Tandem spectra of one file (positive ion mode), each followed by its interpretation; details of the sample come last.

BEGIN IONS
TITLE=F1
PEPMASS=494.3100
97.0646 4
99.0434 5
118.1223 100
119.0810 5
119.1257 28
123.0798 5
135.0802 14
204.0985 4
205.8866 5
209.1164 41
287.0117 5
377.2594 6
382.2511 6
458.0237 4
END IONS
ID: Fragments with one fitting formula: 119.0810 C4H11N2O2+, 118.1223 C6H16NO+. Candidate ion formulas, none certain: C27H44NO7+ (score 0.26, explains 59%). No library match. Observed at 491 s.

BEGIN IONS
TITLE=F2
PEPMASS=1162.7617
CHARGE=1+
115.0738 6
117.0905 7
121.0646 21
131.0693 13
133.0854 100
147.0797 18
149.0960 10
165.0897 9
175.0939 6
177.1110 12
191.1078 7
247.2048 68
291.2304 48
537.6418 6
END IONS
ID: Likely CCCCCCCCCc1ccc(OCCOCCOCCOCCOCCOCCOCCOCCOCCOCCOCCOCCOCCOCCOCCOCCOCCOCCOCCOCCOCCO)cc1 (C57H108O22, [M+NH4]+). Estimated probability 0.72. Observed at 839 s.
Peaks:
- 117.0905: C6H13O2+
- 121.0646: C8H9O+
- 131.0693: C6H11O3+
- 133.0854: C6H13O3+ from *CCOCCOCCO
- 147.0797: C10H11O+
- 149.0960: C10H13O+
- 165.0897: C10H13O2+
- 177.1110: C8H17O4+ from *CCOCCOCCOCCO
- 247.2048: C17H27O+ from *CCOc1ccc(CCCCCCCCC)cc1
- 291.2304: C19H31O2+ from *CCOCCOc1ccc(CCCCCCCCC)cc1
Possible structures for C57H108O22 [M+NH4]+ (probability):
- CCCCCCCCCc1ccc(OCCOCCOCCOCCOCCOCCOCCOCCOCCOCCOCCOCCOCCOCCOCCOCCOCCOCCOCCOCCOCCO)cc1 (72%)
- something else (28%)

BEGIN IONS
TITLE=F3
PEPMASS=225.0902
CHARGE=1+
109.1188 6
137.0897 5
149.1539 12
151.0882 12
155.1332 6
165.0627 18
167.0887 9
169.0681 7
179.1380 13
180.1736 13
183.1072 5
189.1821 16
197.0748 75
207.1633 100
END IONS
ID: Composition C15H13O2+; not identified further. This scan alone may not settle the call. Much of the strong signal is not assigned to this ion. Observed at 524 s.

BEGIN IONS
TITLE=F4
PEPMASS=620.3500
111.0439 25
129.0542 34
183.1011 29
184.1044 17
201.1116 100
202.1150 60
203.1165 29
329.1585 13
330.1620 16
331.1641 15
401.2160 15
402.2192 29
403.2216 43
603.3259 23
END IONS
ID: Precursor loses NH3 to 603.3259. Fragments with one fitting formula: 111.0439 C6H7O2+. Candidate ion formulas, none certain: C30H51N3NaO9+ (score 0.12, explains 97%). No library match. Observed at 539 s.

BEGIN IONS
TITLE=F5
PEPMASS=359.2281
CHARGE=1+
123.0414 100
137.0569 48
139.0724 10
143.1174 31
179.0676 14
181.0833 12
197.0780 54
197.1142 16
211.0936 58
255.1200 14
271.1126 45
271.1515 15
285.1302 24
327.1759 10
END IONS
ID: No confident formula. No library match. Observed at 242 s.

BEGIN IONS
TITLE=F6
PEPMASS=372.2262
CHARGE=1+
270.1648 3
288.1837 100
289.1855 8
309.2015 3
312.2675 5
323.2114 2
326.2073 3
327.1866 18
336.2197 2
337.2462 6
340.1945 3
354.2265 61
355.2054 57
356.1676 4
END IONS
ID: Ion formula probably C21H30N3O3+. Much of the strong signal is not assigned to this ion. Observed at 390 s.

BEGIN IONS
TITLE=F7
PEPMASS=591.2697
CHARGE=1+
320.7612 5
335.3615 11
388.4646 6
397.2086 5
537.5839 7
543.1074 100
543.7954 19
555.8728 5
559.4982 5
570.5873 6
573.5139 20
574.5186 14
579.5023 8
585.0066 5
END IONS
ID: Composition C36H40NaO6+; not identified further. Another ion of the same compound would help confirm this. Observed at 756 s.

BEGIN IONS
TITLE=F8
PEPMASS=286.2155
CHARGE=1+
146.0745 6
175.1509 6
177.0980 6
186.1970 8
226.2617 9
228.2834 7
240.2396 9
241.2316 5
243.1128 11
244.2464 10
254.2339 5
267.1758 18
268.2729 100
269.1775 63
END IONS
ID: Ion formula probably C19H28NO+. Much of the strong signal is not assigned to this ion. Observed at 956 s.

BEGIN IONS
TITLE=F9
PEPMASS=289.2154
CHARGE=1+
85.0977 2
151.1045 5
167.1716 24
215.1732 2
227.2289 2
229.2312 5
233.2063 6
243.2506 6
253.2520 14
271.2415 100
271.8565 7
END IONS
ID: Composition C19H29O2+; not identified further. This scan alone may not settle the call. Much of the strong signal is not assigned to this ion. Observed at 831 s.

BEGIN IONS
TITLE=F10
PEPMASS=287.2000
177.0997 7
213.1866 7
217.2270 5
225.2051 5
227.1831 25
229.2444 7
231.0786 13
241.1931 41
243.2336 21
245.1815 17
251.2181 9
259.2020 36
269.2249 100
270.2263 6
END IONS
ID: Composition C19H27O2+; not identified further. This scan alone may not settle the call. Much of the strong signal is not assigned to this ion. Observed at 733 s.

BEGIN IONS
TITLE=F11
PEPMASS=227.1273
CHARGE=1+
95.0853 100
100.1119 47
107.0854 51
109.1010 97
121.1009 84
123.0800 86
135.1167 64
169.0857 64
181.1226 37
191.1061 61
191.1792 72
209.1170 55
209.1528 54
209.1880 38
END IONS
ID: Ion formula probably C12H19O4+. This spectrum alone may not be enough to confirm it. Estimated probability 0.77. Observed at 126 s.
Peaks:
- 95.0853: C7H11+ (C5H8O4 lost)
- 107.0854: C8H11+ (C4H8O4 lost)
- 109.1010: C8H13+ (C4H6O4 lost)
- 121.1009: C9H13+ (C3H6O4 lost)
- 123.0800: C8H11O+ (C4H8O3 lost)
- 135.1167: C10H15+ (C2H4O4 lost)
- 169.0857: C9H13O3+ (C3H6O lost)
- 181.1226: C11H17O2+ (CH2O2 lost)
- 191.1061: C12H15O2+ (2 H2O lost)
- 209.1170: C12H17O3+ (H2O lost)

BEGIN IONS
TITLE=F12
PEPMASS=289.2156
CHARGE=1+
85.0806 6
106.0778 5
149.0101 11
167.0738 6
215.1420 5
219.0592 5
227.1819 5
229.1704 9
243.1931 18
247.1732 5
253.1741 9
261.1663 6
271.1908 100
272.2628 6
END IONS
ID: Composition C19H29O2+; not identified further. This scan alone may not settle the call. Much of the strong signal is not assigned to this ion. Observed at 710 s.

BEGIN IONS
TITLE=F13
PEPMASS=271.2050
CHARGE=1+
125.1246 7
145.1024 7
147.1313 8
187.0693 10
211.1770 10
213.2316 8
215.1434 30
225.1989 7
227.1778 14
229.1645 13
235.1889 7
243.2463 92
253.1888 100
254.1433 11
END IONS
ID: Composition C19H27O+; not identified further. This scan alone may not settle the call. Much of the strong signal is not assigned to this ion. Observed at 726 s.

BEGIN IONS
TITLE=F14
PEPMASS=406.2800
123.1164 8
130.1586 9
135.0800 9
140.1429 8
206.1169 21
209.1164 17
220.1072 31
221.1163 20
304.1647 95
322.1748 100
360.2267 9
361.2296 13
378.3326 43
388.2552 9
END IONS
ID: Fragments with one fitting formula: 140.1429 C9H18N+, 130.1586 C8H20N+, 123.1164 C9H15+. No confident formula. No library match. Observed at 388 s.

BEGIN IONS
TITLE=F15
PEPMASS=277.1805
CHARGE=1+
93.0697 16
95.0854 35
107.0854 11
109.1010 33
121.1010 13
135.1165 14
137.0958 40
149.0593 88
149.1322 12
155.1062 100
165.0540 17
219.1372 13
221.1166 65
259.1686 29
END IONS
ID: Fragments with one fitting formula: 149.1322 C11H17+, 135.1165 C10H15+, 121.1010 C9H13+, 109.1010 C8H13+, 107.0854 C8H11+, 95.0854 C7H11+, 93.0697 C7H9+. No confident formula. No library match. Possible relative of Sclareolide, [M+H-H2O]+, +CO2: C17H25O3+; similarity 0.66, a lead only. Observed at 684 s.

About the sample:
Sample origin: Homo sapiens
Acquired on: LTQ Orbitrap Velos
Preparation in this study: MPLEx chloroform/methanol extraction of cells, lipid (organic) phase dried; LC-MS/MS lipidomics in positive mode on a C18 HSS T3 column, LTQ Orbitrap Velos.
This injection: method: lipidomics LC-MS/MS, HSST3 column, positive mode; time: 0 h; material: primary lung fibroblasts; treatment: mock infection (control)
Dataset: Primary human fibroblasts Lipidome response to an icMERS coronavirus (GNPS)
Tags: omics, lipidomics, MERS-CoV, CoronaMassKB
